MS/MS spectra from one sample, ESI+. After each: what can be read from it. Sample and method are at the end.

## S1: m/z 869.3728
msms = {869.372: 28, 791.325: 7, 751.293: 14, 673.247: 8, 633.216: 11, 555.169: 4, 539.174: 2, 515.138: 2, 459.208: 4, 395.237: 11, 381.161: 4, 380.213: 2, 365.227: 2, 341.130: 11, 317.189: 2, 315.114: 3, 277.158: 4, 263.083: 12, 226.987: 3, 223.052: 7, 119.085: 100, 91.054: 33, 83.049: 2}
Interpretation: Main product ions: 751.293 C44H49O7P2+, 119.085 C9H11+, 91.054 C7H7+. C53H59O7P2+; most likely C53H58O7P2 as [M+H]+. No structure assigned. Elutes at 4.2 min. CE 30.
Chance of each structure for C53H58O7P2 [M+H]+: 0.15 CC(C)(c1ccccc1)c1ccc(OP2OCC3(CO2)COP(=O)(Oc2ccc(C(C)(C)c4ccccc4)cc2C(C)(C)c2ccccc2)OC3)c(C(C)(C)c2ccccc2)c1 (in silico); 0.85 something else

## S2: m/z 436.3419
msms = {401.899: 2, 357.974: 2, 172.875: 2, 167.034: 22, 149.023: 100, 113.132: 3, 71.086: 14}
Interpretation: Main product ions: 167.034 C8H7O4+, 149.023 C8H5O3+, 71.086 C5H11+. C26H46NO4+; most likely C26H42O4 as [M+NH4]+. No structure assigned. Elutes at 4.1 min. CE 30.
Chance of each structure for C26H42O4 [M+NH4]+: 0.11 Dinonyl phthalate, CCCCCCCCCOC(=O)c1ccccc1C(=O)OCCCCCCCCC; 0.05 Octyl decyl phthalate, CCCCCCCCCCOC(=O)c1ccccc1C(=O)OCCCCCCCC; 0.04 1-O-heptyl 2-O-undecyl benzene-1,2-dicarboxylate, CCCCCCCCCCCOC(=O)c1ccccc1C(=O)OCCCCCCC; 0.03 bis(2-ethylheptyl) benzene-1,2-dicarboxylate, CCCCCC(CC)COC(=O)c1ccccc1C(=O)OCC(CC)CCCCC; 0.77 something else

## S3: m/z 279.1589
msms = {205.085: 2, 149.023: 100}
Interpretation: [M+H]+ of C16H22O4; a weak lead is Dibutyl phthalate, CCCCOC(=O)c1ccccc1C(=O)OCCCC or something close to it. Elutes at 4.2 min. CE 30.
Chance of each structure for C16H22O4 [M+H]+: 0.44 Dibutyl phthalate, CCCCOC(=O)c1ccccc1C(=O)OCCCC; 0.07 Diisobutyl phthalate, CC(C)COC(=O)c1ccccc1C(=O)OCC(C)C; 0.05 Octyl hydrogen phthalate, CCCCCCCCOC(=O)c1ccccc1C(=O)O; 0.44 something else

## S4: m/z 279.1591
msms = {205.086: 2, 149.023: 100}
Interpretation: [M+H]+ of C16H22O4; a weak lead is Dibutyl phthalate, CCCCOC(=O)c1ccccc1C(=O)OCCCC or something close to it. Likely class: Benzene and substituted derivatives. Elutes at 4.1 min. CE 30.
Chance of each structure for C16H22O4 [M+H]+: 0.44 Dibutyl phthalate, CCCCOC(=O)c1ccccc1C(=O)OCCCC; 0.06 Diisobutyl phthalate, CC(C)COC(=O)c1ccccc1C(=O)OCC(C)C; 0.05 Octyl hydrogen phthalate, CCCCCCCCOC(=O)c1ccccc1C(=O)O; 0.45 something else

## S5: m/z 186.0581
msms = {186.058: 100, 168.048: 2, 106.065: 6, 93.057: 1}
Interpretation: Ion formula probably C8H12NO2S+. This spectrum alone may not be enough to confirm it. Elutes at 4.1 min. CE 30.

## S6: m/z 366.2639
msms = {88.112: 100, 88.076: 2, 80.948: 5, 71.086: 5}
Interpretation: Fragments: 88.112 C5H14N+, 71.086 C5H11+. Ion formula probably C21H36NO4+. Elutes at 4.1 min. CE 30.

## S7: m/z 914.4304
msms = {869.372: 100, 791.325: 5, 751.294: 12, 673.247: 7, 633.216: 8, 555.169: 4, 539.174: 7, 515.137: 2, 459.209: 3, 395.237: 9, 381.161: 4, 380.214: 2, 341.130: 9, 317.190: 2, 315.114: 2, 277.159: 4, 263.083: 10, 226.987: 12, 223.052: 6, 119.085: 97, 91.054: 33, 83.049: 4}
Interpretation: Mass differences fit C2H7N to 869.372. Low-mass fragments fit 119.085 C9H11+, 91.054 C7H7+. Elutes at 4.2 min. CE 30.

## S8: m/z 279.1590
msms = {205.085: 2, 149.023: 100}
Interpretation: C16H23O4+; most likely C16H22O4 as [M+H]+. No structure assigned. Likely class: Benzene and substituted derivatives. Elutes at 4.1 min. CE 30.
Chance of each structure for C16H22O4 [M+H]+: 0.44 Dibutyl phthalate, CCCCOC(=O)c1ccccc1C(=O)OCCCC; 0.09 Diisobutyl phthalate, CC(C)COC(=O)c1ccccc1C(=O)OCC(C)C; 0.06 Octyl hydrogen phthalate, CCCCCCCCOC(=O)c1ccccc1C(=O)O; 0.41 something else

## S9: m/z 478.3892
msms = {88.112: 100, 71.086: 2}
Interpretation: Ion formula probably C29H52NO4+. Elutes at 4.1 min. CE 30.

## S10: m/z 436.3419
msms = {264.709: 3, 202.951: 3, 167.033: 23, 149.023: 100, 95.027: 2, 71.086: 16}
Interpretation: Main product ions: 167.033 C8H7O4+, 149.023 C8H5O3+, 71.086 C5H11+. C26H46NO4+; most likely C26H42O4 as [M+NH4]+. No structure assigned. Elutes at 4.1 min. CE 30.
Chance of each structure for C26H42O4 [M+NH4]+: 0.11 Dinonyl phthalate, CCCCCCCCCOC(=O)c1ccccc1C(=O)OCCCCCCCCC; 0.05 Octyl decyl phthalate, CCCCCCCCCCOC(=O)c1ccccc1C(=O)OCCCCCCCC; 0.04 1-O-heptyl 2-O-undecyl benzene-1,2-dicarboxylate, CCCCCCCCCCCOC(=O)c1ccccc1C(=O)OCCCCCCC; 0.03 bis(2-ethylheptyl) benzene-1,2-dicarboxylate, CCCCCC(CC)COC(=O)c1ccccc1C(=O)OCC(CC)CCCCC; 0.77 something else

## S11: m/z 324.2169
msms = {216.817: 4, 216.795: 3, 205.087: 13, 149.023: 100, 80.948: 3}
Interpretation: C18H30NO4+; most likely C18H26O4 as [M+NH4]+. No structure assigned. Elutes at 4.1 min. CE 30.
Chance of each structure for C18H26O4 [M+NH4]+: 0.12 1-O-butyl 2-O-hexyl benzene-1,2-dicarboxylate, CCCCCCOC(=O)c1ccccc1C(=O)OCCCC; 0.88 something else

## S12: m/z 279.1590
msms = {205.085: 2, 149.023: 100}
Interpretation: [M+H]+ of C16H22O4; a weak lead is Dibutyl phthalate, CCCCOC(=O)c1ccccc1C(=O)OCCCC or something close to it. Likely class: Benzene and substituted derivatives. Elutes at 4.1 min. CE 30.
Chance of each structure for C16H22O4 [M+H]+: 0.44 Dibutyl phthalate, CCCCOC(=O)c1ccccc1C(=O)OCCCC; 0.06 Diisobutyl phthalate, CC(C)COC(=O)c1ccccc1C(=O)OCC(C)C; 0.05 Octyl hydrogen phthalate, CCCCCCCCOC(=O)c1ccccc1C(=O)O; 0.45 something else

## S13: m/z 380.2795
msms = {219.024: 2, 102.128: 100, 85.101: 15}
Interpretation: Assigned ions: 102.128 C6H16N+, 85.101 C6H13+. Ion formula probably C22H38NO4+. Elutes at 4.1 min. CE 30.

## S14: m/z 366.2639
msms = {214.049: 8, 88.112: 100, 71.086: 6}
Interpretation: Ion formula probably C21H36NO4+. Elutes at 4.1 min. CE 30.

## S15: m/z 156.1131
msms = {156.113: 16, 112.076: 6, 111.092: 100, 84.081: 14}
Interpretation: Fragments: 112.076 C6H10NO+, 111.092 C6H11N2+, 84.081 C5H10N+. C7H14N3O+; most likely C7H13N3O as [M+H]+. No structure assigned. Likely class: Carboxylic acids and derivatives. Elutes at 4.1 min. CE 30.

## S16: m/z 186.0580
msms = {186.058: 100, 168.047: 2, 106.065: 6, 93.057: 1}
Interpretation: Ion formula probably C8H12NO2S+. This spectrum alone may not be enough to confirm it. Elutes at 4.2 min. CE 30.

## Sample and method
Organism: Homo sapiens
MS platform: Thermo Q Exactive HF hybrid Orbitrap
Time: 6 days
Material: iPSC-derived cardiomyocytes
Genotype: HADHA knockout
Treatment: fatty acid supplementation
Mass range: lowmz
Method: reversed phase C18, positive mode
Data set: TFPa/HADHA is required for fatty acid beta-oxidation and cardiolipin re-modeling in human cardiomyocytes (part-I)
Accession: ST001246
